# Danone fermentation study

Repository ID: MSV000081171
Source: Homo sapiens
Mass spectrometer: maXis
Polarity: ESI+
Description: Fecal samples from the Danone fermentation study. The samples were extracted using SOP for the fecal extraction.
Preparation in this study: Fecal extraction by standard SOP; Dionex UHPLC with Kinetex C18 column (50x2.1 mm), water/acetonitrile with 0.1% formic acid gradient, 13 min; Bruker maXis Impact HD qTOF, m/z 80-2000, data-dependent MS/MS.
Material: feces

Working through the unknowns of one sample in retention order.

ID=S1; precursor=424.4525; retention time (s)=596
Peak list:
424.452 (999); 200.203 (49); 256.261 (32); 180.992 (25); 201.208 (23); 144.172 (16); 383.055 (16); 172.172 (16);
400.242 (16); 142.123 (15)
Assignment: Tentative composition C28H58NO+. A better scan would help confirm this.

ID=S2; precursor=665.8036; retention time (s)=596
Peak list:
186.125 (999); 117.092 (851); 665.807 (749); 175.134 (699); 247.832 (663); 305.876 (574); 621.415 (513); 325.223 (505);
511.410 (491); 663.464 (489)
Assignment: Reads as inorganic or metal-containing ion. A better scan would help confirm this. (p = 0.78)

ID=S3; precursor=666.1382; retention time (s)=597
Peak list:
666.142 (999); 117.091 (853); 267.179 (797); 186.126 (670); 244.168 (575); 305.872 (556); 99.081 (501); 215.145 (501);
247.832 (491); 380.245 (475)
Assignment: Reads as inorganic or metal-containing ion. A better scan would help confirm this. (p = 0.74)

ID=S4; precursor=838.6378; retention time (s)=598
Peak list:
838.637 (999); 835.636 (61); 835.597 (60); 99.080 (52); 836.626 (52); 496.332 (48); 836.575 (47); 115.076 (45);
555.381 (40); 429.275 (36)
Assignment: Tentative composition C46H89NNaO10+. This ion alone may not settle the call.

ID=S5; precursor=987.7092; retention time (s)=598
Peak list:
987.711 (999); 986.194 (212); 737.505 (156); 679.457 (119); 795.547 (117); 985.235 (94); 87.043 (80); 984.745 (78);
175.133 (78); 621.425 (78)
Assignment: Small ions: 87.043 C4H7O2+. No confident formula. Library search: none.

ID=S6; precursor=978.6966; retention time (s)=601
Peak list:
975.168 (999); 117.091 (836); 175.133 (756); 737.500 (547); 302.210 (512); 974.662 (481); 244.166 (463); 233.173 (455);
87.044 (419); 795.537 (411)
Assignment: Small ions: 87.044 C4H7O2+. No confident formula. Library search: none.

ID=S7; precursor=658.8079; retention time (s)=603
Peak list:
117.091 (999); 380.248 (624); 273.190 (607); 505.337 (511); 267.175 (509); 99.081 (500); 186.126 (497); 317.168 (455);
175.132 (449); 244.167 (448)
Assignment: Small ions: 99.081 C6H11O+. No confident formula. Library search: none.

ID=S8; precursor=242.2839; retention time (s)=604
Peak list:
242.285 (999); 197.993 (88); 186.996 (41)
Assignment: Tentative composition C16H36N+. A better scan would help confirm this.
